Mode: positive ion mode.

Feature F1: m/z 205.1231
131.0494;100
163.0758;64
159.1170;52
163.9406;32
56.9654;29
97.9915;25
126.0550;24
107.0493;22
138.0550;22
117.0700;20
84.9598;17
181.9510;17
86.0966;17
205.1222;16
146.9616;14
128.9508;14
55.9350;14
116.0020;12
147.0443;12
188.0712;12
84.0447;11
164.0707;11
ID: Losses from the precursor: C3H6 to 163.0758, CH2O2 to 159.1170. Small ions: 159.1170 C12H15+, 117.0700 C9H9+, 86.0966 C5H12N+. Observed at 8.4 min.

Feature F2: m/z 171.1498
171.1495;100 (C9H19N2O+ precursor)
148.9773;99
55.0548;77 (C4H7+)
97.1013;68 (C7H13+ loss of C2H6N2O)
89.0711;63 (C3H9N2O+ loss of C6H10)
83.0858;61 (C6H11+ loss of C3H8N2O)
84.9599;51
97.0649;50 (C6H9O+ loss of C3H10N2)
88.9528;49
72.0448;42 (C3H6NO+ loss of C6H13N)
130.9666;42
105.0337;36
100.0759;35 (C5H10NO+ loss of C4H9N)
69.0703;35 (C5H9+)
95.0129;31
107.0856;27 (C8H11+ loss of CH8N2O)
56.9653;26
81.0702;25 (C6H9+ loss of C3H10N2O)
125.0962;25 (C8H13O+ loss of CH6N2)
125.9613;22
55.0185;21 (C3H3O+)
79.0545;20 (C6H7+ loss of C3H12N2O)
ID: Ion C9H19N2O+, likely [M+H]+ of C9H18N2O; structure open. A better scan would help confirm this. Observed at 8.4 min.
Possible structures for C9H18N2O [M+H]+ (probability): 3-Cyclohexyl-1,1-dimethylurea, CN(C)C(=O)NC1CCCCC1, p=0.19 | none of these, p=0.81

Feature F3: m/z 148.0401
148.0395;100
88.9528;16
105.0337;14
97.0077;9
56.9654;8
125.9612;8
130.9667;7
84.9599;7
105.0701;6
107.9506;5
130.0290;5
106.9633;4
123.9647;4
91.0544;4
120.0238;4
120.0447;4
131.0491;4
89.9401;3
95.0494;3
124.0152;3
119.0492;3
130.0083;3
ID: Ion formula probably C8H6NO2+. A better scan would help confirm this. Observed at 8.4 min.

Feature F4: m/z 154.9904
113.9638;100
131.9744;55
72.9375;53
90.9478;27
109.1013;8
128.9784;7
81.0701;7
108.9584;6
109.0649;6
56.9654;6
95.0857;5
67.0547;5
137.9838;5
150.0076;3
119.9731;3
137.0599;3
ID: Likely inorganic or metal-containing ion. Observed at 8.4 min.

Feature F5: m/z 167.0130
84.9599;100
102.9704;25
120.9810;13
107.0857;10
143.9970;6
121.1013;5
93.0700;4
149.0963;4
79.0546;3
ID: Likely inorganic or metal-containing ion. Observed at 8.4 min.

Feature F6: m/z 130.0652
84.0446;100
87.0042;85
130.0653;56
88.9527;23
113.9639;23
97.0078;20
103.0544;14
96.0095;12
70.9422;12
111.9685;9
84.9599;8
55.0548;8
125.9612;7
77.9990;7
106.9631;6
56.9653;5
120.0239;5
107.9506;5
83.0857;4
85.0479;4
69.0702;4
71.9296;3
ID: Composition C9H8N+; not identified further. May be an in-source fragment. Some main peaks are unassigned, so the spectrum may be mixed. Observed at 8.5 min.

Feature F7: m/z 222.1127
222.1129;100 (C12H16NO3+ precursor)
105.0336;50 (C7H5O+)
119.0494;48 (C8H7O+)
178.1231;45 (C11H16NO+ loss of CO2)
58.0657;41 (C3H8N+)
91.0544;33 (C7H7+)
163.0758;20 (C10H11O2+ loss of C2H5NO)
84.9598;17
135.0441;16 (C8H7O2+ loss of C4H9NO)
161.1333;15
93.0699;14 (C7H9+)
163.0393;14 (C9H7O3+ loss of C3H9N)
131.0493;13 (C9H7O+ loss of C3H9NO2)
119.0856;12 (C9H11+)
147.0808;10 (C10H11O+ loss of C2H5NO2)
175.0276;10
81.0701;10 (C6H9+)
105.0700;9 (C8H9+)
135.0804;9 (C9H11O+ loss of C3H5NO2)
181.0724;9
95.0857;9 (C7H11+)
149.0242;9 (C8H5O3+ loss of C4H11N)
ID: Ion C12H16NO3+, likely [M]+ of C12H16NO3; structure open. Observed at 8.5 min.
Possible structures for C12H16NO3 [M]+ (probability): C[N+](C)(C)C(C(=O)O)C(=O)c1ccccc1 (in silico), p=0.17 | none of these, p=0.83

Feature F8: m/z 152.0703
107.0493;100 (C7H7O+ loss of CH3NO)
110.0602;60 (C6H8NO+ loss of C2H2O)
152.0705;54 (C8H10NO2+ precursor)
128.9784;50
137.9838;41
111.9685;27
107.0856;26
93.0701;25 (C7H9+ loss of CHNO2)
123.0806;21
119.9732;20
134.0602;18 (C8H8NO+ loss of H2O)
95.0129;18 (C5H3O2+ loss of C3H7N)
79.0546;17 (C6H7+ loss of C2H3NO2)
56.9653;17
84.9600;16
129.9791;14
109.0649;14 (C7H9O+ loss of HNCO)
81.0702;13 (C6H9+ loss of C2HNO2)
105.0700;11
95.0857;11
91.0544;11 (C7H7+ loss of CH3NO2)
70.9422;11
ID: Composition C8H10NO2+; not identified further. A better scan would help confirm this. Observed at 8.5 min.

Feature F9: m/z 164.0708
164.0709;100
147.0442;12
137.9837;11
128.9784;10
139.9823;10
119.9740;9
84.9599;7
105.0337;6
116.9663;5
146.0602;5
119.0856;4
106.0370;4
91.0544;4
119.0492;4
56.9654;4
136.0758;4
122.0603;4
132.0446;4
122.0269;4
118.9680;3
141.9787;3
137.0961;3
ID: Ion C9H10NO2+, likely [M+H]+ of C9H9NO2; structure open. Observed at 8.5 min.

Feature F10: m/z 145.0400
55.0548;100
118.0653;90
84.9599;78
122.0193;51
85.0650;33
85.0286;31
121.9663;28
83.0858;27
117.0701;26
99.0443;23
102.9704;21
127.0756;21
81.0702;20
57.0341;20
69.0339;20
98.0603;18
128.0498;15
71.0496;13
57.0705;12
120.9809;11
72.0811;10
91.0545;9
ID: Small ions: 85.0650 C5H9O+, 81.0702 C6H9+, 71.0496 C4H7O+, 69.0339 C4H5O+, 57.0705 C4H9+, 55.0548 C4H7+. Observed at 8.5 min.

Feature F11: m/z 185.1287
126.0915;100 (C7H12NO+ loss of C2H5NO)
125.1075;24 (C7H13N2+ loss of C2H4O2)
185.1290;19 (C9H17N2O2+ precursor)
143.1181;14 (C7H15N2O+ loss of C2H2O)
107.0857;11 (C8H11+ loss of CH6N2O2)
83.0857;9 (C6H11+)
121.1013;8
109.0649;7 (C7H9O+ loss of C2H8N2O)
117.9799;7
93.0700;7 (C7H9+ loss of C2H8N2O2)
149.0963;7
98.0601;7 (C5H8NO+ loss of C4H9NO)
139.1119;6
100.0757;6 (C5H10NO+ loss of C4H7NO)
153.0548;6
109.0286;6
167.1066;5
125.0599;5 (C7H9O2+ loss of C2H8N2)
81.0702;5 (C6H9+)
69.0702;5 (C5H9+)
125.0964;5 (C8H13O+ loss of CH4N2O)
79.0545;4 (C6H7+)
ID: Tentatively N-[3-(2-oxopyrrolidin-1-yl)propyl]acetamide, CC(=O)NCCCN1CCCC1=O (C9H16N2O2, [M+H]+). Observed at 8.5 min.
Possible structures for C9H16N2O2 [M+H]+ (probability): N-[3-(2-oxopyrrolidin-1-yl)propyl]acetamide, CC(=O)NCCCN1CCCC1=O, p=0.67 | none of these, p=0.33

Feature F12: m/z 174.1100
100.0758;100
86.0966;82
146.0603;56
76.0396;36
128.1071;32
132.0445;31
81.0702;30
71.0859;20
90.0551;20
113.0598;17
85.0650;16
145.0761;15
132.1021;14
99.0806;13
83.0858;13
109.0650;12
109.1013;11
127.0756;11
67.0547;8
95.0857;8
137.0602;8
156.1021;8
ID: No confident match or formula. Observed at 8.6 min.

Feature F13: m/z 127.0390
81.0701;100
99.0442;91 (C5H7O2+ loss of CO)
127.0391;66 (C6H7O3+ precursor)
85.0650;59
81.0338;56 (C5H5O+ loss of CH2O2)
84.9599;37
71.0495;28 (C4H7O+ loss of C2O2)
109.0285;28 (C6H5O2+ loss of H2O)
67.0546;23
67.9353;20
109.0650;19
79.0546;17
85.0285;14 (C4H5O2+ loss of C2H2O)
57.0340;13 (C3H5O+ loss of C3H2O2)
109.1014;12
53.0391;12 (C4H5+ loss of C2H2O3)
103.9560;12
55.0547;11 (C4H7+ loss of C2O3)
83.0493;9 (C5H7O+ loss of CO2)
85.9456;8
86.0967;8
99.0804;7
ID: Composition C6H7O3+; not identified further. Observed at 8.6 min.

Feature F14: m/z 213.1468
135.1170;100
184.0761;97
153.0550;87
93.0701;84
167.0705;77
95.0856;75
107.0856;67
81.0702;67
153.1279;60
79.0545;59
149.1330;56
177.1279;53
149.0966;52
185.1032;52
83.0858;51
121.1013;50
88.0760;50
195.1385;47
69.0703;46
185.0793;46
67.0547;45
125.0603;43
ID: Small ions: 135.1170 C10H15+, 121.1013 C9H13+, 107.0856 C8H11+, 95.0856 C7H11+, 93.0701 C7H9+, 79.0545 C6H7+. Observed at 8.6 min.

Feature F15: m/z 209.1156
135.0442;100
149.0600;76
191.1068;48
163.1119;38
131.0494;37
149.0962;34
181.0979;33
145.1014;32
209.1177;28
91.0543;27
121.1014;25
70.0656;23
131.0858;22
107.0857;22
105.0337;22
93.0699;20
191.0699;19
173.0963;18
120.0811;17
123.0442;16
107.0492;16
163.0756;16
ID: Small ions: 145.1014 C11H13+, 131.0858 C10H11+, 121.1014 C9H13+, 107.0857 C8H11+, 93.0699 C7H9+, 91.0543 C7H7+, 70.0656 C4H8N+. Observed at 8.6 min.

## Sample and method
Organism or sample type: Homo sapiens
Instrument: Q Exactive
Method: C18 positive ESI, Q Exactive
Extract: methanol
Clinical group: healthy
Material: urine
Project: Amerindians UrbanizationGradient
Keywords: feces, urine, skin, urban
